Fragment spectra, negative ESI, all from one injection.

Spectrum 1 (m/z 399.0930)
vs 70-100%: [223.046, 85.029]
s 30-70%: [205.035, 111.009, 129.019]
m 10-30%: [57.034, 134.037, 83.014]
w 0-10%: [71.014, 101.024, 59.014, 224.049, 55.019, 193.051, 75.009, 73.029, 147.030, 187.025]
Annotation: [M-H]- of C17H20O11; a weak lead is COc1cc(C=CC(=O)OC(C(=O)O)C(O)C(OC)C(O)C(=O)O)ccc1O or something close to it. Estimated probability 0.52. Collision energy 27.5.
Ranked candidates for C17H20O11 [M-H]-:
  COc1cc(C=CC(=O)OC(C(=O)O)C(O)C(OC)C(O)C(=O)O)ccc1O, p=23%
  not listed, p=77%
Assigned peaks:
  57.034: C3H5O-
  59.014: C2H3O2-
  71.014: C3H3O2-
  83.014: C4H3O2-
  85.029: C4H5O2-
  101.024: C4H5O3-
  111.009: C5H3O3-
  129.019: C5H5O4-
  134.037: C8H6O2-•
  205.035: C7H9O7- loss of C10H10O4
  223.046: C7H11O8- loss of C10H8O3

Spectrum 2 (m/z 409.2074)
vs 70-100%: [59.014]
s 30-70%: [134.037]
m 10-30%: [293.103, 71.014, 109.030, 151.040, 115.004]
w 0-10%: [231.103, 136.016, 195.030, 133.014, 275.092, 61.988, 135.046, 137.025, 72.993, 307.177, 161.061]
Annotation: Low-mass fragments fit 151.040 C8H7O3-, 115.004 C4H3O4-, 109.030 C6H5O2-, 71.014 C3H3O2-, 59.014 C2H3O2-. Collision energy 27.5.

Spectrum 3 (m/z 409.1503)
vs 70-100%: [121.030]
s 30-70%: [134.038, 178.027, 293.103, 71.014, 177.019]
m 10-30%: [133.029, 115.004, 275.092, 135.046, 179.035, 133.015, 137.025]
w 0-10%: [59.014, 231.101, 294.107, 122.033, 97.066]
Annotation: Tentative composition C20H25O9-. Estimated probability 0.58. Collision energy 27.5.
Assigned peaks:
  59.014: C2H3O2-
  71.014: C3H3O2-
  115.004: C4H3O4-
  121.030: C7H5O2-
  133.015: C4H5O5-
  133.029: C8H5O2-
  134.038: C8H6O2-•
  135.046: C8H7O2-
  137.025: C7H5O3-
  177.019: C9H5O4-
  178.027: C9H6O4-•
  179.035: C9H7O4-
  275.092: C15H15O5- loss of C5H10O4
  293.103: C15H17O6- loss of C5H8O3

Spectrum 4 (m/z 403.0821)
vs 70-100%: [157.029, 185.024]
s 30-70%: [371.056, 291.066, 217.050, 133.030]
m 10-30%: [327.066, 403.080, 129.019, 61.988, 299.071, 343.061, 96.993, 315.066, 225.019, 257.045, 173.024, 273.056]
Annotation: Ranked ion formulas (unconfirmed): C15H19N2O9S-, score 0.85. Assuming C15H19N2O9S-: fragments: 371.056 C14H15N2O8S-, 343.061 C13H15N2O7S-, 327.066 C13H15N2O6S-, 315.066 C12H15N2O6S-, 299.071 C12H15N2O5S-, 291.066 C10H15N2O6S-, 273.056 C10H13N2O5S-, 257.045 C6H13N2O7S-, 225.019 C5H9N2O6S-, 133.030 C8H5O2-, 129.019 C5H5O4-, 96.993 C4HO3-. Neutral losses: CH4O to 371.056, C2H4O2 to 343.061. Collision energy 27.5.

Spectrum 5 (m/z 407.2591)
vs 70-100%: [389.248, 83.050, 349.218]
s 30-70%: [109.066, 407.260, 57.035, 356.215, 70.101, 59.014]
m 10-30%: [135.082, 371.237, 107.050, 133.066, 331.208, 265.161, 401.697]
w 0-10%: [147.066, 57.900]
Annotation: C27H35O3-; most likely C27H36O3 as [M-H]-. No structure assigned. Estimated probability 0.89. Collision energy 27.5.
Assigned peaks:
  57.035: C3H5O-
  59.014: C2H3O2-
  83.050: C5H7O-
  107.050: C7H7O-
  109.066: C7H9O-
  133.066: C9H9O-
  135.082: C9H11O-
  265.161: C19H21O- loss of C8H14O2
  331.208: C24H27O- loss of C3H8O2
  349.218: C24H29O2- loss of C3H6O
  356.215: C26H28O-•
  407.260: C27H35O3- precursor

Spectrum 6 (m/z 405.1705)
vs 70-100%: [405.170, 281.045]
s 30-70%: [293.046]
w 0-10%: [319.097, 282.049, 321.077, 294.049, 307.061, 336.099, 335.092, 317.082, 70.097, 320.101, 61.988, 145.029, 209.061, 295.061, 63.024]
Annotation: [M-H]- of C25H26O5; best candidate, uncertain: CC(C)=CCCC(C)=CCc1cc(-c2coc3cc(O)cc(O)c3c2=O)ccc1O. Estimated probability 0.62. Collision energy 27.5.
Ranked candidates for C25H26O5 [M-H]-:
  CC(C)=CCCC(C)=CCc1cc(-c2coc3cc(O)cc(O)c3c2=O)ccc1O, p=62%
  not listed, p=38%
Assigned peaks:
  281.045: C16H9O5- loss of C9H16
  293.046: C17H9O5- loss of C8H16
  307.061: C18H11O5- loss of C7H14
  321.077: C19H13O5- loss of C6H12
  405.170: C25H25O5- precursor

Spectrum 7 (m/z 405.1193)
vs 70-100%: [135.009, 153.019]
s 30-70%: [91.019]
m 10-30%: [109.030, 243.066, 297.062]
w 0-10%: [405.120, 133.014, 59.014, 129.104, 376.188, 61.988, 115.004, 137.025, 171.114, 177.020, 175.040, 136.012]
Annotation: [M-H]- of C20H22O9; a weak lead is O=C(OCc1ccccc1)c1ccc(OC2OC(CO)C(O)C(O)C2O)cc1O or something close to it. Estimated probability 0.52. Collision energy 27.5.
Ranked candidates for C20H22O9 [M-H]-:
  O=C(OCc1ccccc1)c1c(O)cccc1OC1OC(CO)C(O)C(O)C1O, p=30%
  O=C(OCc1ccccc1)c1ccc(OC2OC(CO)C(O)C(O)C2O)cc1O, p=3%
  trichocarpin, O=C(OCc1ccccc1)c1cc(O)ccc1OC1OC(CO)C(O)C(O)C1O, p=3%
  not listed, p=64%
Assigned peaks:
  59.014: C2H3O2-
  109.030: C6H5O2-
  115.004: C4H3O4-
  133.014: C4H5O5-
  137.025: C7H5O3-
  153.019: C7H5O4-
  177.020: C9H5O4-
  243.066: C14H11O4- loss of C6H10O5
  297.062: C13H13O8- loss of C7H8O
  405.120: C20H21O9- precursor

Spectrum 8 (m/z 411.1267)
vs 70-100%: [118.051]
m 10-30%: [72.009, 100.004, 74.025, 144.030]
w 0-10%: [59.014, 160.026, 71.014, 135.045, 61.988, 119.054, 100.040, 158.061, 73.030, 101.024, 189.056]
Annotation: Likely N6-Threonylcarbamoyladenosine, CC(O)C(NC(=O)Nc1ncnc2c1ncn2C1OC(CO)C(O)C1O)C(=O)O (C15H20N6O8, [M-H]-). Class: Purine nucleosides. Estimated probability 0.86. Collision energy 27.5.
Ranked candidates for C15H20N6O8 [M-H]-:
  N6-Threonylcarbamoyladenosine, CC(O)C(NC(=O)Nc1ncnc2c1ncn2C1OC(CO)C(O)C1O)C(=O)O, p=86%
  not listed, p=14%
Assigned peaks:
  59.014: C2H3O2- acetate or sugar cross-ring ion
  72.009: C2H2NO2-
  74.025: C2H4NO2- glycinate
  100.004: C3H2NO3-
  118.051: C4H8NO3- (piece *NC(C(=O)O)C(C)O)
  144.030: C5H6NO4- (piece *C(=O)NC(C(=O)O)C(C)O)

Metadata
Species named by the depositors: Ficus carica
Instrument: Q Exactive
Data set: Reference metabolome of Ficus carica, several tissues, redundant spectra removed
